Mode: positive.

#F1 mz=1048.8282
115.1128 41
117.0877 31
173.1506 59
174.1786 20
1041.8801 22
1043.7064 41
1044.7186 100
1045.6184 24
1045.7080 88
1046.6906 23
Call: Tentative composition C67H111NNaO6+. Another ion of the same compound would help confirm this. RT 499 s.

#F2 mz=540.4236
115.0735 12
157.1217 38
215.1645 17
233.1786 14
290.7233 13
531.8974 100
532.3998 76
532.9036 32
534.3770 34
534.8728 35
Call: Tentative composition C29H59NNaO6+. Another ion of the same compound would help confirm this. Much of the strong signal is not assigned to this ion. RT 476 s.

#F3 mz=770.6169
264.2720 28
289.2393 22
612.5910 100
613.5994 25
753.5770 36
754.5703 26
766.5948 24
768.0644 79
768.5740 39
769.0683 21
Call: Tentative composition C44H84NO9+. RT 479 s.
Assigned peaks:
m/z 612.5910 C38H78NO4+
m/z 753.5770 C44H81O9+
m/z 754.5703 C43H80NO9+

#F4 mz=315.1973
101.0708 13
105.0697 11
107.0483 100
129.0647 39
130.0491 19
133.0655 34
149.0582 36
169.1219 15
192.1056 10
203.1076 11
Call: Tentative composition C20H27O3+. RT 189 s.
Assigned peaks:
m/z 105.0697 C8H9+
m/z 107.0483 C7H7O+
m/z 133.0655 C9H9O+
m/z 149.0582 C9H9O2+
m/z 169.1219 C10H17O2+
m/z 203.1076 C13H15O2+

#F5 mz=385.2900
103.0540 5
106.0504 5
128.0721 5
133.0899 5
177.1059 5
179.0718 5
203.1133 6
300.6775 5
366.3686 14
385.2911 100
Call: Tentative composition C20H42NaO5+. Another ion of the same compound would help confirm this. RT 402 s.

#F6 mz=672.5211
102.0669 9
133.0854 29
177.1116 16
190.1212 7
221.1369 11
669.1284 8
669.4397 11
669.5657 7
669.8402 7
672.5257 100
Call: Tentative composition C34H74NO11+. A better scan would help confirm this. RT 435 s.
Assigned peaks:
m/z 133.0854 C6H13O3+
m/z 177.1116 C8H17O4+
m/z 190.1212 C12H16NO+
m/z 221.1369 C10H21O5+
m/z 672.5257 C34H74NO11+ precursor

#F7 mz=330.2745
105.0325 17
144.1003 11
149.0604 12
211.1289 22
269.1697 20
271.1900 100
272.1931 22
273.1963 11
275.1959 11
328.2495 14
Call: Tentative composition C17H36N3O3+. The call may need more than this one scan. RT 264 s.

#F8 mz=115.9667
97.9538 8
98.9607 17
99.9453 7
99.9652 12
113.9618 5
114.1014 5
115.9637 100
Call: Reads as inorganic or metal-containing ion. RT 595 s.

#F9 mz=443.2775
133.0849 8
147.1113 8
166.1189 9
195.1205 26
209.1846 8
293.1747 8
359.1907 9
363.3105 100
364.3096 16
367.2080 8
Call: Tentatively CCCCCCCCCCCCOCCOCCOCCOCCOP(=O)(O)O or a related isomer (C20H43O8P, [M+H]+). A better scan would help confirm this. RT 383 s.
Assigned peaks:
m/z 133.0849 C6H13O3+
m/z 195.1205 C8H19O5+
m/z 293.1747 C17H25O4+
m/z 363.3105 C20H43O5+
Possible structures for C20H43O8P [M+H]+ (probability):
CCCCCCCCCCCCOCCOCCOCCOCCOP(=O)(O)O: 58%
none of these: 42%

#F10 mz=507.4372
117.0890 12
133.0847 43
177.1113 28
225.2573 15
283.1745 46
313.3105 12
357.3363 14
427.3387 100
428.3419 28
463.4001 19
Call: Tentative composition C27H59N2O6+. Another ion of the same compound would help confirm this. RT 479 s.

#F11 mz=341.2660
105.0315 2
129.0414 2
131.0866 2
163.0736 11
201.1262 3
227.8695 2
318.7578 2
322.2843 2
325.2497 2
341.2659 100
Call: Tentative composition C20H37O4+. Another ion of the same compound would help confirm this. RT 401 s.

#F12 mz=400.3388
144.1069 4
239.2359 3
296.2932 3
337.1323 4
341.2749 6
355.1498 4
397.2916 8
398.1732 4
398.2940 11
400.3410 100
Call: Tentative composition C23H46NO4+. A better scan would help confirm this. RT 358 s.

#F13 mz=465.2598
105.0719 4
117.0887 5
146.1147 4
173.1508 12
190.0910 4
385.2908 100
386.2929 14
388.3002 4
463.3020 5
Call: Tentatively CCCCCCCCCCCCOCCOCCOCCOCCOP(=O)(O)O or a related isomer (C20H43O8P, [M+Na]+). Another ion of the same compound would help confirm this. RT 382 s.
Assigned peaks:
m/z 117.0887 C6H13O2+
m/z 173.1508 C10H21O2+
m/z 385.2908 C20H42NaO5+

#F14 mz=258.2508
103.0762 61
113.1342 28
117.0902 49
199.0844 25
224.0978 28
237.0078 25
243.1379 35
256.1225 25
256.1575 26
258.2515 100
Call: Tentative composition C16H33O2+. The selected precursor is its M+1 isotope peak. RT 144 s.

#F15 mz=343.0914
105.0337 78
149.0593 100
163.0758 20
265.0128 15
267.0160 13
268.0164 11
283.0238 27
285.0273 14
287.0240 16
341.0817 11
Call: Probably not a sample metabolite as such: calcium adduct ion, CaC14H23O5S+. RT 322 s.

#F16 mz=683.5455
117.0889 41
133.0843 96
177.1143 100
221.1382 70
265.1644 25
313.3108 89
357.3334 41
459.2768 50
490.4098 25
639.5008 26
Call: Tentative composition C40H75O8+. RT 473 s.
Assigned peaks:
m/z 117.0889 C6H13O2+
m/z 265.1644 C12H25O6+
m/z 313.3108 C20H41O2+
m/z 357.3334 C22H45O3+
Possible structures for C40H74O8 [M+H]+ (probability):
CC(OCCOCCOCCOC(C)OC1CCC(C(C)(C)C2CCC(O)CC2)CC1)OC1CCC(C(C)(C)C2CCC(O)CC2)CC1: 30%
none of these: 70%

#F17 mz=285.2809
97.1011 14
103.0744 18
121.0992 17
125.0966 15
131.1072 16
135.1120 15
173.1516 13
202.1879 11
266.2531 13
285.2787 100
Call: Tentatively Methyl heptadecanoate, CCCCCCCCCCCCCCCCC(=O)OC or a related isomer (C18H36O2, [M+H]+). RT 111 s.

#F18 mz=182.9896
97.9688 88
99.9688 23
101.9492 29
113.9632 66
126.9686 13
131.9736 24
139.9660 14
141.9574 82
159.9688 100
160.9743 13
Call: Reads as inorganic or metal-containing ion. RT 597 s.

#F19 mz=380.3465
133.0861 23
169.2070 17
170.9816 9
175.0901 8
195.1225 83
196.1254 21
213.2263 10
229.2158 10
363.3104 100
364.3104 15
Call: Tentative composition C22H47NNaO2+. Another ion of the same compound would help confirm this. RT 393 s.

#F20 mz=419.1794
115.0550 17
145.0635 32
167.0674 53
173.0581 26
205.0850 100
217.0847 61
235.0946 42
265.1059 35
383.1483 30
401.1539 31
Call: Reads as metal adduct ion. RT 179 s.

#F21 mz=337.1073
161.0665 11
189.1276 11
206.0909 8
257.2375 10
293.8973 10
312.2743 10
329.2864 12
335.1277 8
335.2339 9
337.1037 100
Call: Tentative composition C18H18NaO5+. Another ion of the same compound would help confirm this. RT 99 s.

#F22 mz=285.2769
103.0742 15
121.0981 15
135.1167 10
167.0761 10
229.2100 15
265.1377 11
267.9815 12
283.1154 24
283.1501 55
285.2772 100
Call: Tentative composition C18H37O2+. A better scan would help confirm this. Much of the strong signal is not assigned to this ion. RT 145 s.

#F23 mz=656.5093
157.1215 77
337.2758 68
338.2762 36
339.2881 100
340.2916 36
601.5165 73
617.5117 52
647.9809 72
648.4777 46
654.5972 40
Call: Tentative composition C37H70NO8+. The call may need more than this one scan. RT 524 s.

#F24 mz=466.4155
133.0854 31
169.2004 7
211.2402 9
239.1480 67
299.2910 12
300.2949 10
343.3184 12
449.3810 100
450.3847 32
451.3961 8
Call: Likely formula C25H52O6 ([M+NH4]+, ion C25H56NO6+). RT 463 s.
Assigned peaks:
m/z 211.2402 C15H31+
m/z 239.1480 C10H23O6+
m/z 449.3810 C25H53O6+
Possible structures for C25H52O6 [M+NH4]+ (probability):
CCCCCCCCCCCCCCCOCCOCCOCCOCCOCCO: 45%
CC(C)CCCC(C)CCCC(C)CCOCCOCCOCCOCCOCCO: 7%
none of these: 48%

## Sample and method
Sample origin: Homo sapiens
Acquired on: maXis
Preparation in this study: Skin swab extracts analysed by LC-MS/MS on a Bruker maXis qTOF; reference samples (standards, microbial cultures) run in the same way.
Run details: material: skin swab
Project: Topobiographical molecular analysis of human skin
